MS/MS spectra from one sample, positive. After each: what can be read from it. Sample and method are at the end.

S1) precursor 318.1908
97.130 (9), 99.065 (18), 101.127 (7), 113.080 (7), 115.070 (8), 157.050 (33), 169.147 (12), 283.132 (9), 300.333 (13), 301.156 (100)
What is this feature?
Best ion formula, uncertain: C15H28NO6+. This scan alone may not settle the call. It comes off at 700 s.

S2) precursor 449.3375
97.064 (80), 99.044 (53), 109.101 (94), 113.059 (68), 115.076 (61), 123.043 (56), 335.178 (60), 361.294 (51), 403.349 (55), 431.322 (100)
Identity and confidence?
Best ion formula, uncertain: C26H45N2O4+. This scan alone may not settle the call. It comes off at 700 s.

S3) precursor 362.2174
97.064 (66, C6H9O+), 99.044 (100, C5H7O2+), 101.059 (36, C5H9O2+), 111.080 (26, C7H11O+), 113.060 (53, C6H9O2+), 115.075 (32, C6H11O2+), 123.080 (26, C8H11O+), 319.832 (49), 320.838 (59), 337.844 (20)
Which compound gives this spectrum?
Ion C17H32NO7+, likely [M+NH4]+ of C17H28O7; structure open. This scan alone may not settle the call. It comes off at 704 s.

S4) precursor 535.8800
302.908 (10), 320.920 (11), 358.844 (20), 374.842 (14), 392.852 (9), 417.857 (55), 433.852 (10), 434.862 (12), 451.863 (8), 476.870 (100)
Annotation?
Reads as inorganic or metal-containing ion. It comes off at 704 s.

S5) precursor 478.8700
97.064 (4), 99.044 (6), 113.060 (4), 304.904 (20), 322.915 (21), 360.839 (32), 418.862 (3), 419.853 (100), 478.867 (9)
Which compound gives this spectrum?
Reads as inorganic or metal-containing ion. It comes off at 705 s.

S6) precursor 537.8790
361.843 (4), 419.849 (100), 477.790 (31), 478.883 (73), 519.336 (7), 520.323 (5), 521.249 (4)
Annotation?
Reads as inorganic or metal-containing ion. This scan alone may not settle the call. It comes off at 707 s.

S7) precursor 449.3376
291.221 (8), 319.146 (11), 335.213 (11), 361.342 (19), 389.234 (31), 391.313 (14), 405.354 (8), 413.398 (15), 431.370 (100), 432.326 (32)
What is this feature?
Best ion formula, uncertain: C26H45N2O4+. This scan alone may not settle the call. It comes off at 710 s.

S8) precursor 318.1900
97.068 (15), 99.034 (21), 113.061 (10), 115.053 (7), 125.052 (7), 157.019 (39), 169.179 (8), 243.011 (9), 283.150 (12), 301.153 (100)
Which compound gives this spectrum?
Composition C15H28NO6+; not identified further. This scan alone may not settle the call. It comes off at 711 s.

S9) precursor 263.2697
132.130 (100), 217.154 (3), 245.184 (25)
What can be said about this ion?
Best ion formula, uncertain: C14H35N2O2+. This scan alone may not settle the call. Much of the strong signal is not assigned to this ion. It comes off at 713 s.

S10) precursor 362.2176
97.065 (70, C6H9O+), 99.044 (100, C5H7O2+), 101.060 (47, C5H9O2+), 113.060 (66, C6H9O2+), 115.076 (51, C6H11O2+), 123.080 (34, C8H11O+), 131.071 (25, C6H11O3+), 157.086 (24, C8H13O3+), 319.832 (49), 320.837 (46)
What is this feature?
Ion C17H32NO7+, likely [M+NH4]+ of C17H28O7; structure open. This scan alone may not settle the call. It comes off at 714 s.

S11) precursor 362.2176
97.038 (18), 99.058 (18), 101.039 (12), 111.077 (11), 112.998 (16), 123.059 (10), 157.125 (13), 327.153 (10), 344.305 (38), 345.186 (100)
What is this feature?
Best ion formula, uncertain: C17H32NO7+. This scan alone may not settle the call. It comes off at 715 s.

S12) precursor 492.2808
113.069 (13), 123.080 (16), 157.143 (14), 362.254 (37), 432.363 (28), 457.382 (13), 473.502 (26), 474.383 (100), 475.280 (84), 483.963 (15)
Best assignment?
Fragments with one fitting formula: 123.080 C8H11O+. It comes off at 716 s.

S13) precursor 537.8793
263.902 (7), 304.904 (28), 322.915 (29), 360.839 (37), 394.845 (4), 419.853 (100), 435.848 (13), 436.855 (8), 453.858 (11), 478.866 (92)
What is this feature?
Reads as inorganic or metal-containing ion. It comes off at 718 s.

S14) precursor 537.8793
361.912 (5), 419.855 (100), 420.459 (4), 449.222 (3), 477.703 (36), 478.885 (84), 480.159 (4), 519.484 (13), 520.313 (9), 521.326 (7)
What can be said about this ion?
Reads as inorganic or metal-containing ion. This scan alone may not settle the call. It comes off at 718 s.

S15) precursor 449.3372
97.064 (100, C6H9O+), 99.044 (56, C5H7O2+), 115.075 (98, C6H11O2+), 121.101 (55, C9H13+), 123.042 (53), 123.081 (97, C8H11O+), 131.070 (51, C6H11O3+), 169.085 (76, C9H13O3+), 431.322 (60), 431.384 (51)
Best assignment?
Best ion formula, uncertain: C26H45N2O4+. It comes off at 722 s.

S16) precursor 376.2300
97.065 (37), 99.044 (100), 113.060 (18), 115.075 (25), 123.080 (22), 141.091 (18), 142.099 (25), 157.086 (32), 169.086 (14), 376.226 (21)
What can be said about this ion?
Candidate ion formulas, none certain: C16H35NNaO7+ (score 0.69, explains 88%). The first would be C16H35NO7 as [M+Na]+. If C16H35NNaO7+: assigned ions: 169.086 C9H13O3+, 157.086 C8H13O3+, 141.091 C8H13O2+, 123.080 C8H11O+, 115.075 C6H11O2+, 113.060 C6H9O2+, 99.044 C5H7O2+, 97.065 C6H9O+. It comes off at 723 s.

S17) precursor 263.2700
104.992 (10), 123.080 (4), 132.138 (100, C7H18NO+), 245.117 (4), 245.153 (8), 245.226 (5)
What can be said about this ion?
Best ion formula, uncertain: C14H35N2O2+. It comes off at 724 s.

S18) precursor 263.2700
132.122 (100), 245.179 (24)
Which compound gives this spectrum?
Best ion formula, uncertain: C14H35N2O2+. This scan alone may not settle the call. Much of the strong signal is not assigned to this ion. It comes off at 725 s.

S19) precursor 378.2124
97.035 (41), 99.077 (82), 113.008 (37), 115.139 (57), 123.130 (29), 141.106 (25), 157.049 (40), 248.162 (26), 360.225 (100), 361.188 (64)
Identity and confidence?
Unknown. It comes off at 726 s.

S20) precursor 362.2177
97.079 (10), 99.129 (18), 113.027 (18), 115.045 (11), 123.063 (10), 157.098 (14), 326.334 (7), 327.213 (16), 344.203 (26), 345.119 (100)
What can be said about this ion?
Best ion formula, uncertain: C17H32NO7+. This scan alone may not settle the call. It comes off at 727 s.

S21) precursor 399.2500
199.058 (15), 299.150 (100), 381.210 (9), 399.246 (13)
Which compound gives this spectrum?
Composition C18H40O7P+; not identified further. This scan alone may not settle the call. Much of the strong signal is not assigned to this ion. It comes off at 728 s.

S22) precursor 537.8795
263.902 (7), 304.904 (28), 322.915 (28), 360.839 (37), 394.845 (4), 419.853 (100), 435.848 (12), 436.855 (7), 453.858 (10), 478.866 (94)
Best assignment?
Reads as inorganic or metal-containing ion. It comes off at 732 s.

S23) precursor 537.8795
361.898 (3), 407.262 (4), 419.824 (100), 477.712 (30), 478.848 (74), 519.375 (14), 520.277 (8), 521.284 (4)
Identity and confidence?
Reads as inorganic or metal-containing ion. This scan alone may not settle the call. It comes off at 732 s.

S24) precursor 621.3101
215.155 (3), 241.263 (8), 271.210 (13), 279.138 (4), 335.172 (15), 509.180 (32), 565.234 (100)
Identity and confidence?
Composition C33H51O7P2+; not identified further. This scan alone may not settle the call. Much of the strong signal is not assigned to this ion. It comes off at 734 s.

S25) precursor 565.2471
159.081 (10, C11H11O+), 215.143 (30, C15H19O+), 223.052 (66, C11H12O3P+), 271.206 (37, C19H27O+), 279.115 (60, C15H20O3P+), 335.177 (19, C19H28O3P+), 397.061 (12, C17H19O7P2+), 453.123 (60, C21H27O7P2+), 509.186 (100, C25H35O7P2+ (loss of C4H8)), 565.248 (29, C29H43O7P2+ precursor)
What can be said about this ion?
Best ion formula, uncertain: C29H43O7P2+. It comes off at 734 s.

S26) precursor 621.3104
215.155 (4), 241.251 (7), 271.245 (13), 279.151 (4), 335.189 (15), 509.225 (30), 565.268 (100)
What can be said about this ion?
Composition C33H51O7P2+; not identified further. This scan alone may not settle the call. It comes off at 744 s.

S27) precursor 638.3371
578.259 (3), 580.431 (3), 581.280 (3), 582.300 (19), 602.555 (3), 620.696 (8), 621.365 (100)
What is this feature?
Best ion formula, uncertain: C33H54NO7P2+. This ion alone may not settle the call. Much of the strong signal is not assigned to this ion. It comes off at 745 s.

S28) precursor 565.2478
104.107 (12), 215.143 (28, C15H19O+), 223.052 (66, C11H12O3P+), 271.206 (30, C19H27O+), 279.115 (59, C15H20O3P+), 335.178 (18, C19H28O3P+), 397.061 (13, C17H19O7P2+), 453.123 (52, C21H27O7P2+), 509.186 (100, C25H35O7P2+ (loss of C4H8)), 565.248 (30, C29H43O7P2+ precursor)
Identity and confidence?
Best ion formula, uncertain: C29H43O7P2+. It comes off at 745 s.

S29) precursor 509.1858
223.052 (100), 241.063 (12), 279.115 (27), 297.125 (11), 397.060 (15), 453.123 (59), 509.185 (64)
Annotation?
Reads as metal adduct ion. It comes off at 747 s.

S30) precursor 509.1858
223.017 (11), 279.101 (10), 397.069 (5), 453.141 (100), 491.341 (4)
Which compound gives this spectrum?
Candidate ion formulas, none certain: C21H33O14+ (score 0.74, explains 60%). The first would be C21H32O14 as [M+H]+. It comes off at 747 s.

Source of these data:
Species: Homo sapiens
Acquired on: LTQ Velos ETD
Study design: Plasma lipidomics (LC-MS/MS) and metabolomics of patients with undiagnosed diseases and their family members, compared with a reference population of healthy individuals. Runs include blanks and NIST plasma and pooled QC samples across batches.
Sample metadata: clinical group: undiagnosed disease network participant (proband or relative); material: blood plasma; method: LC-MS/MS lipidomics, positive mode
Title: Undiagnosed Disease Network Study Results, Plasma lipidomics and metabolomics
